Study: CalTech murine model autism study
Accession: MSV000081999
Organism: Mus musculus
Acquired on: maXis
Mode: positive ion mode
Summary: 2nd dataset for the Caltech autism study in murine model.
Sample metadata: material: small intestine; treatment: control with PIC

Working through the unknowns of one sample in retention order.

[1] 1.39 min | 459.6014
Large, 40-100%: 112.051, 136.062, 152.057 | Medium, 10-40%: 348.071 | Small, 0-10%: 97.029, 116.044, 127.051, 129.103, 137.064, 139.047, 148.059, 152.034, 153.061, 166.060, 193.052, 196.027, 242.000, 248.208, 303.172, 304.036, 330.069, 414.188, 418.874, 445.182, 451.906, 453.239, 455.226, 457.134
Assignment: Small ions: 136.062 C5H6N5+, 129.103 C6H13N2O+, 97.029 C5H5O2+. Commonly read as 136.062 (protonated adenine), though other structures fit. No confident formula. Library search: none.

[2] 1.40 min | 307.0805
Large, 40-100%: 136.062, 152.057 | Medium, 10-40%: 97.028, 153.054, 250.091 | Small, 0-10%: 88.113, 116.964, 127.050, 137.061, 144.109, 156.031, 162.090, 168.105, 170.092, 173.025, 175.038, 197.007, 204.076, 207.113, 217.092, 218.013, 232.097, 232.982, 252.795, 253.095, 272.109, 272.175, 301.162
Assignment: Small ions: 170.092 C7H12N3O2+, 153.054 C8H9O3+, 127.050 C5H7N2O2+, 97.028 C5H5O2+. No confident formula. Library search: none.

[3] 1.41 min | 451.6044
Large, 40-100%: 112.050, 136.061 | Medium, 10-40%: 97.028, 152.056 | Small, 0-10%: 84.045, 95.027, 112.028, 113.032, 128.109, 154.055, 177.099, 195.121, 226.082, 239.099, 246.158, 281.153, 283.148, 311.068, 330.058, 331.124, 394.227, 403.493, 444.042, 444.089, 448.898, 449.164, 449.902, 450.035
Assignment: Small ions: 112.050 C4H6N3O+, 97.028 C5H5O2+, 84.045 C4H6NO+. No confident formula. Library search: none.

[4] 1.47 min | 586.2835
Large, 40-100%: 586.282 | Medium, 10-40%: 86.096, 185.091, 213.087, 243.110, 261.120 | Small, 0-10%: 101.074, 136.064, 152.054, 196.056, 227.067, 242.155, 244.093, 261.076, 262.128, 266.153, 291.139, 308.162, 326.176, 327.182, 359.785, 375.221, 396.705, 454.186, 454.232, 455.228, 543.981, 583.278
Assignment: Best ion formula, uncertain: C24H40N7O10+. Estimated probability 0.52.
Ranked candidates for C24H39N7O10 [M+H]+: CCC(C)C(NC(=O)C(N)CCC(N)=O)C(=O)NC(CC(=O)O)C(=O)N1CCCC1C(=O)NC(CC(N)=O)C(=O)O 0.40; none of these 0.60
Peaks: 86.096 C5H12N+; 136.064 C7H8N2O+•; 185.091 C8H13N2O3+; 196.056 C4H10N3O6+; 242.155 C16H20NO+; 261.076 C14H13O5+; 261.120 C9H17N4O5+; 262.128 C11H20NO6+; 266.153 C16H18N4+•; 308.162 C16H18N7+; 327.182 C18H23N4O2+; 375.221 C11H31N6O8+; 454.186 C23H26N4O6+•; 586.282 precursor

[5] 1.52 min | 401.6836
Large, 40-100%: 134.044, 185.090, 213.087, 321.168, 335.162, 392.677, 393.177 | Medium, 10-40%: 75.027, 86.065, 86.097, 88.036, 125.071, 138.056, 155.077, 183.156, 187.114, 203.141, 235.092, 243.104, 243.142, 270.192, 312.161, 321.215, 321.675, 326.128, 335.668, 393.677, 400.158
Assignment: Small ions: 125.071 C6H9N2O+, 86.097 C5H12N+. Commonly read as 86.097 (leucine or isoleucine immonium), though other structures fit. No confident formula. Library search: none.

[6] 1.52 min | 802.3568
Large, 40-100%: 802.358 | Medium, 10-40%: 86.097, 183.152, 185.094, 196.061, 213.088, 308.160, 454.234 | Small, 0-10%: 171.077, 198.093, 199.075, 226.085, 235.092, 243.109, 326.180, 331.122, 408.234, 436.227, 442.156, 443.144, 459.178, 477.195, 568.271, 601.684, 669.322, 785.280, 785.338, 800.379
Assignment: Small ions: 86.097 C5H12N+. Commonly read as 86.097 (leucine or isoleucine immonium), though other structures fit. No confident formula. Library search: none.

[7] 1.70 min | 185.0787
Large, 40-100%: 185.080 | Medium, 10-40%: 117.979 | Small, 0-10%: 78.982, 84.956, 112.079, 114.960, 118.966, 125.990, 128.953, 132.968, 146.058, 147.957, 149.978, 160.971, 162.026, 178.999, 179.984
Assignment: Best ion formula, uncertain: C7H14NaO4+. The call may need more than this one scan.

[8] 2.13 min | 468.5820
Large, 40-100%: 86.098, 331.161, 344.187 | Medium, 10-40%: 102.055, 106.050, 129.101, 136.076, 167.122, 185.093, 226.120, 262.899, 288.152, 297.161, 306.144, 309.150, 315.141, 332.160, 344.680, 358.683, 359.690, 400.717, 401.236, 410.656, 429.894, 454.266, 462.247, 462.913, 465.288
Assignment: Small ions: 136.076 C8H10NO+, 106.050 C3H8NO3+, 102.055 C4H8NO2+. Commonly read as 136.076 (tyrosine immonium), though other structures fit. No confident formula. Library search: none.
